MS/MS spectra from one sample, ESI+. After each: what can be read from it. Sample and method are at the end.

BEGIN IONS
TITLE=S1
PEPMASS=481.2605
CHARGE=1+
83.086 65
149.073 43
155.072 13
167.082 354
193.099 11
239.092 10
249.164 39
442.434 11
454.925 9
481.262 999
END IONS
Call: The ion is C20H42NaO11+. Another ion of the same compound would help confirm this. tR 2.4 min.

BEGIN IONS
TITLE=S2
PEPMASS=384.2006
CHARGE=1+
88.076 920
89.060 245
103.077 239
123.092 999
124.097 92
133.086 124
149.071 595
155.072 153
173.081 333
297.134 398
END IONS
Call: Best ion formula, uncertain: C19H30NO7+. Another ion of the same compound would help confirm this. Estimated probability 0.65. tR 2.6 min.

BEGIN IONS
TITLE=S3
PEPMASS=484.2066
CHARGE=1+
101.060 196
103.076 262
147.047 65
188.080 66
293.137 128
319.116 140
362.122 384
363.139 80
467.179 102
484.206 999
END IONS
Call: Precursor loses NH3 to 467.179. Best ion formula, uncertain: C24H27N7NaO3+. Estimated probability 0.76. tR 2.9 min.

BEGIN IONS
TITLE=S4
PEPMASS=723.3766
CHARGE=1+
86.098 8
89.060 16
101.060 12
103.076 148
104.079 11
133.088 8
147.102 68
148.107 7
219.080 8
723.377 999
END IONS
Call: Ion C32H60NaO16+, likely [M+Na]+ of C32H60O16; structure open. Another ion of the same compound would help confirm this. Estimated probability 0.79. tR 3.7 min.

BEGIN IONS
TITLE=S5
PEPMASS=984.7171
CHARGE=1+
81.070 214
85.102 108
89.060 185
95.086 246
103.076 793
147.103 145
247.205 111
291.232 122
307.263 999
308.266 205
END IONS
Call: Fragments with one fitting formula: 95.086 C7H11+, 89.060 C4H9O2+, 81.070 C6H9+. Often a marker: 89.060 (polyethylene glycol unit); isomers are possible. tR 10.2 min.

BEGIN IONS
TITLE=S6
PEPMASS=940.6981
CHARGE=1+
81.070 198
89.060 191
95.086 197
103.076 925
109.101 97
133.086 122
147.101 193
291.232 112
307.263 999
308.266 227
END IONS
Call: Fragments with one fitting formula: 95.086 C7H11+, 89.060 C4H9O2+, 81.070 C6H9+. Often a marker: 89.060 (polyethylene glycol unit); isomers are possible. tR 10.2 min.

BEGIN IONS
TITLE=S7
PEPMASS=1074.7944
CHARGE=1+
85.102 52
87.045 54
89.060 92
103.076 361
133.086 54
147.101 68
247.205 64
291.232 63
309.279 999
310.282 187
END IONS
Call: Fragments with one fitting formula: 89.060 C4H9O2+, 87.045 C4H7O2+, 85.102 C6H13+. tR 10.5 min.

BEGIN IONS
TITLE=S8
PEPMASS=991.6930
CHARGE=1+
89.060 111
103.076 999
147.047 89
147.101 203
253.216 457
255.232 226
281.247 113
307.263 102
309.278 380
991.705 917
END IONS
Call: Fragments with one fitting formula: 89.060 C4H9O2+. tR 10.6 min.

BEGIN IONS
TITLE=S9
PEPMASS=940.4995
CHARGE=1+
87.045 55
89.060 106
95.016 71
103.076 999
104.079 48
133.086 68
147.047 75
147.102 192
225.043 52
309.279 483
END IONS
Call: Fragments with one fitting formula: 89.060 C4H9O2+, 87.045 C4H7O2+. tR 10.6 min.

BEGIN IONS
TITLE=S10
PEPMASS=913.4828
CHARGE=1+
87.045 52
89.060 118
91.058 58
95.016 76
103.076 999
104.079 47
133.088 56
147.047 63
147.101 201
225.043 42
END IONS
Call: Fragments with one fitting formula: 89.060 C4H9O2+, 87.045 C4H7O2+. tR 10.7 min.

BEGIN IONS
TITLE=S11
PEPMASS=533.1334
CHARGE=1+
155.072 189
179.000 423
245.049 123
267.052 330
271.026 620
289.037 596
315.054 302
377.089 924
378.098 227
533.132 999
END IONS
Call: Formula candidates: C22H29O13S+ (score 0.16, explains 94%). tR 11.2 min.

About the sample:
Source: Homo sapiens
Instrument: Q Exactive
Preparation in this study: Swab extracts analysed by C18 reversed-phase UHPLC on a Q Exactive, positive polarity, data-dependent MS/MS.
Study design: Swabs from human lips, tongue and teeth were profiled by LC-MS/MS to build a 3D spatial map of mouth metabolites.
Method: C18 RP-UHPLC, Q Exactive, positive mode
Material: mouth swab
Project: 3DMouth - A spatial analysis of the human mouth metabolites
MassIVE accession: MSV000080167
